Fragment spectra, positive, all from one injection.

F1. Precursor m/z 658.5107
87.0441:9[C4H7O2+] 89.0597:100[C4H9O2+] 133.0860:63 177.1124:13[C8H17O4+] 459.2802:27[C20H43O11+]
Annotation: Ion C33H72NO11+, likely [M+NH4]+ of C33H68O11; structure open. Class: Organooxygen compounds. tR 12.0 min.
Chance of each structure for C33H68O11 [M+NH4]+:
  C13-Alcohol-10-ethoxylate, CCCCCCCCCCCCCOCCOCCOCCOCCOCCOCCOCCOCCOCCOCCO, p=23%
  CCCCCCCCCCCC(C)OCCOCCOCCOCCOCCOCCOCCOCCOCCOCCO, p=20%
  CC(C)CCCCCCCCCCOCCOCCOCCOCCOCCOCCOCCOCCOCCOCCO, p=5%
  not listed, p=52%

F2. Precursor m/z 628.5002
87.0441:7[C4H7O2+] 89.0597:100[C4H9O2+] 133.0861:64 177.1125:13[C8H17O4+] 415.2549:33[C18H39O10+]
Annotation: [M+NH4]+ of C32H66O10; a weak lead is CCCCCCCCCCCCCCOCCOCCOCCOCCOCCOCCOCCOCCOCCO or something close to it. Class: Organooxygen compounds. tR 12.0 min.
Chance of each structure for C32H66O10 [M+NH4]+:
  CCCCCCCCCCCCCCOCCOCCOCCOCCOCCOCCOCCOCCOCCO, p=66%
  not listed, p=34%

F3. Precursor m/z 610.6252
281.2957:38[C18H37N2+] 282.2795:100[C18H36NO+] 299.3062:41[C18H39N2O+] 309.3269:39[C20H41N2+] 310.3109:99[C20H40NO+] 327.3372:39[C20H43N2O+] 565.5671:39[C36H73N2O2+]
Annotation: Ion formula probably C38H80N3O2+. This ion alone may not settle the call. tR 12.1 min.

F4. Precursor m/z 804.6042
87.0440:15[C4H7O2+] 89.0597:100[C4H9O2+] 103.0390:25[C4H7O3+] 117.0912:5[C6H13O2+] 131.0704:5[C6H11O3+] 133.0860:83 175.0970:5[C8H15O4+] 177.1127:21[C8H17O4+] 221.1392:5[C10H21O5+] 591.3616:34 804.6069:12[C40H86NO14+ (precursor)]
Annotation: Ion formula probably C40H86NO14+. tR 12.1 min.
Chance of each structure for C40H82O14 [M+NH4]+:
  CCCCCCCCCCCCCCOCCOCCOCCOCCOCCOCCOCCOCCOCCOCCOCCOCCOCCO, p=42%
  not listed, p=58%

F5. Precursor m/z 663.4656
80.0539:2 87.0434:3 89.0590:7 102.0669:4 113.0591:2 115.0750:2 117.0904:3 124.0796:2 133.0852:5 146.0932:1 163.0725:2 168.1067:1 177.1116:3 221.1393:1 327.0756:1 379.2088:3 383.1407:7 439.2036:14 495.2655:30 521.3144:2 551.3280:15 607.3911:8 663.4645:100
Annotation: Ion formula C33H68NaO11+; adduct and structure open. This ion alone may not settle the call. tR 12.1 min.

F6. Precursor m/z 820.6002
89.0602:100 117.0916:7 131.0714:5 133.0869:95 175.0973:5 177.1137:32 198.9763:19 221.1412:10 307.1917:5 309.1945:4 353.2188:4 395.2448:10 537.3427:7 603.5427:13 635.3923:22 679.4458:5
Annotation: By mass alone: 117.0916 C6H13O2+, 89.0602 C4H9O2+. Possible markers: 89.0602 (polyethylene glycol unit). tR 12.1 min.

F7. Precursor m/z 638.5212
81.0699:9[C6H9+] 83.0855:17[C6H11+] 87.0439:8[C4H7O2+] 89.0596:100 95.0855:12[C7H11+] 97.1012:18[C7H13+] 109.1013:7[C8H13+] 111.1168:10[C8H15+] 117.0909:7[C6H13O2+] 133.0860:57 177.1127:15 221.1389:5 282.2801:7[C18H36NO+] 309.3284:14 310.3121:41 327.3384:20 339.3275:4 371.2304:9 593.6014:9 621.4971:7
Annotation: [M+NH4]+ of C34H68O9; a weak lead is CCCCCCCCC=CCCCCCCCCOCCOCCOCCOCCOCCOCCOCCOCCO or something close to it. tR 12.1 min.
Chance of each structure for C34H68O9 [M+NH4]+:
  CCCCCCCCC=CCCCCCCCCOCCOCCOCCOCCOCCOCCOCCOCCO, p=51%
  CCCCCCCCC=CCCCCCCCCC(O)COCCOCCOCCOCCOCCOCCOCCO, p=6%
  not listed, p=43%

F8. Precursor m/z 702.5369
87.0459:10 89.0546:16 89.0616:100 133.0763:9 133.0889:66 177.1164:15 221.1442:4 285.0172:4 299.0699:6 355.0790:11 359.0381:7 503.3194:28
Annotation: Ion formula probably C35H76NO12+. Much of the strong signal is not assigned to this ion. tR 12.1 min.

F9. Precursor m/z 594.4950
81.0697:9[C6H9+] 83.0854:18[C6H11+] 87.0439:6[C4H7O2+] 89.0596:100 95.0855:11[C7H11+] 97.1012:19[C7H13+] 109.1012:6[C8H13+] 111.1167:8[C8H15+] 117.0909:5[C6H13O2+] 123.1171:5[C9H15+] 133.0860:56 177.1126:12 239.1494:4[C10H23O6+] 283.1772:4 309.3279:9 310.3134:21 311.3154:23 327.2025:12[C14H31O8+] 327.3387:6 328.3419:6 339.3279:4 577.4709:7
Annotation: [M+NH4]+ of C32H64O8; a weak lead is CCCCCCCCC=CCCCCCCCCOCCOCCOCCOCCOCCOCCOCCO or something close to it. Class: Organooxygen compounds. tR 12.1 min.
Chance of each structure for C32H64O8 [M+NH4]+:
  CCCCCCCCC=CCCCCCCCCOCCOCCOCCOCCOCCOCCOCCO, p=55%
  not listed, p=45%

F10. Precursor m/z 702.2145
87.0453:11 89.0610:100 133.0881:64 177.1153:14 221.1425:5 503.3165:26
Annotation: Reads as siloxane background ion. This scan alone may not settle the call. tR 12.2 min.

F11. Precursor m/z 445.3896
67.0546:7[C5H7+] 69.0704:31[C5H9+] 71.0859:5[C5H11+] 81.0703:8[C6H9+] 83.0861:22[C6H11+] 89.0603:100 95.0863:9[C7H11+] 97.1019:21[C7H13+] 111.1175:7[C8H15+] 133.0870:33 151.0981:6 177.1132:5 195.1247:24
Annotation: [M+H]+ of C26H52O5; a weak lead is 2-[2-[2-(2-octadec-9-enoxyethoxy)ethoxy]ethoxy]ethanol, CCCCCCCCC=CCCCCCCCCOCCOCCOCCOCCO or something close to it. Class: Organooxygen compounds. tR 12.2 min.
Chance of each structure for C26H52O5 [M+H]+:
  2-[2-[2-(2-octadec-9-enoxyethoxy)ethoxy]ethoxy]ethanol, CCCCCCCCC=CCCCCCCCCOCCOCCOCCOCCO, p=59%
  not listed, p=41%

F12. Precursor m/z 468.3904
89.0598:100 133.0862:52 177.1125:12 195.1231:5[C8H19O5+] 239.1493:6[C10H23O6+] 283.1758:53[C12H27O7+]
Annotation: Ion C24H54NO7+, likely [M+NH4]+ of C24H50O7; structure open. Class: Organooxygen compounds. tR 12.2 min.
Chance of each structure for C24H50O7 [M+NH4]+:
  Hexaethylene glycol monododecyl ether, CCCCCCCCCCCCOCCOCCOCCOCCOCCOCCO, p=38%
  CCCCCCCCCCC(C)OCCOCCOCCOCCOCCOCCO (in silico), p=5%
  not listed, p=57%

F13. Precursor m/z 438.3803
89.0595:100 133.0858:62 151.0964:6[C6H15O4+] 177.1123:9 195.1227:7[C8H19O5+] 239.1494:67[C10H23O6+]
Annotation: Ion C23H52NO6+, likely [M+NH4]+ of C23H48O6; structure open. Class: Organooxygen compounds. tR 12.2 min.
Chance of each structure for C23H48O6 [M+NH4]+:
  2-[2-[2-[2-(2-tridecoxyethoxy)ethoxy]ethoxy]ethoxy]ethanol, CCCCCCCCCCCCCOCCOCCOCCOCCOCCO, p=20%
  CCCCCCCCCCCC(C)OCCOCCOCCOCCOCCO (in silico), p=11%
  not listed, p=69%

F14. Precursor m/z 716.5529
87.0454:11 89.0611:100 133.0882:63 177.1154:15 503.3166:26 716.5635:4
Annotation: Ion formula probably C36H78NO12+. This scan alone may not settle the call. tR 12.2 min.

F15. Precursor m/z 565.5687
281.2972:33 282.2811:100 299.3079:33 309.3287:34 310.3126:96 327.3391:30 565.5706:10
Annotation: Ion formula C36H73N2O2+; adduct and structure open. This scan alone may not settle the call. tR 12.3 min.

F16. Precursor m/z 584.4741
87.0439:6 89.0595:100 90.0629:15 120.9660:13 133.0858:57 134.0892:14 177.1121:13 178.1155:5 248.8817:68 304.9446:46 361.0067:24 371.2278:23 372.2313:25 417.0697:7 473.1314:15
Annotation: Ion C30H66NO9+, likely [M+NH4]+ of C30H62O9; structure open. Much of the strong signal is not assigned to this ion. tR 12.3 min.

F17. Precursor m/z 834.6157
89.0596:100[C4H9O2+] 103.0389:6[C4H7O3+] 131.0704:7[C6H11O3+] 133.0860:85 175.0967:4[C8H15O4+] 177.1124:23[C8H17O4+] 221.1390:5[C10H21O5+] 309.1936:4 635.3881:28 834.6183:12[C41H88NO15+ (precursor)]
Annotation: Ion C41H88NO15+, likely [M+NH4]+ of C41H84O15; structure open. This scan alone may not settle the call. tR 12.3 min.
Chance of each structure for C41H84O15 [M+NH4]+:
  CCCCCCCCCCCCCOCCOCCOCCOCCOCCOCCOCCOCCOCCOCCOCCOCCOCCOCCO, p=35%
  CC(C)CCCCCCCCCCOCCOCCOCCOCCOCCOCCOCCOCCOCCOCCOCCOCCOCCOCCO, p=3%
  not listed, p=62%

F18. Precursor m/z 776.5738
87.0440:15[C4H7O2+] 89.0596:100[C4H9O2+] 101.0597:7[C5H9O2+] 117.0910:5[C6H13O2+] 131.0704:7[C6H11O3+] 133.0860:84 177.1126:22[C8H17O4+] 221.1393:6[C10H21O5+] 309.1920:5[C14H29O7+] 427.2256:4 455.2556:17 591.3618:26 603.5338:5 604.5407:13 776.5796:10[C38H82NO14+ (precursor)]
Annotation: Ion formula probably C38H82NO14+. Class: Organooxygen compounds. tR 12.3 min.
Chance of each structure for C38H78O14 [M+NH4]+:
  CCCCCCCCCCCCOCCOCCOCCOCCOCCOCCOCCOCCOCCOCCOCCOCCOCCO, p=42%
  not listed, p=58%

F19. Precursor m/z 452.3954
89.0595:100 133.0858:62 151.0965:6[C6H15O4+] 177.1123:8 195.1228:7[C8H19O5+] 239.1493:73[C10H23O6+]
Annotation: [M+NH4]+ of C24H50O6; probably CCCCCCCCCCCCCCOCCOCCOCCOCCOCCO or a near isomer. Class: Organooxygen compounds. tR 12.4 min.
Chance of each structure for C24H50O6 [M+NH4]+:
  CCCCCCCCCCCCCCOCCOCCOCCOCCOCCO, p=75%
  not listed, p=25%

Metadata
Organism or sample type: Escherichia coli
Instrument: Orbitrap ID-X
Medium: M20
Extract: XAD resin
Method: Orbitrap ID-X LC-MS/MS
Dataset: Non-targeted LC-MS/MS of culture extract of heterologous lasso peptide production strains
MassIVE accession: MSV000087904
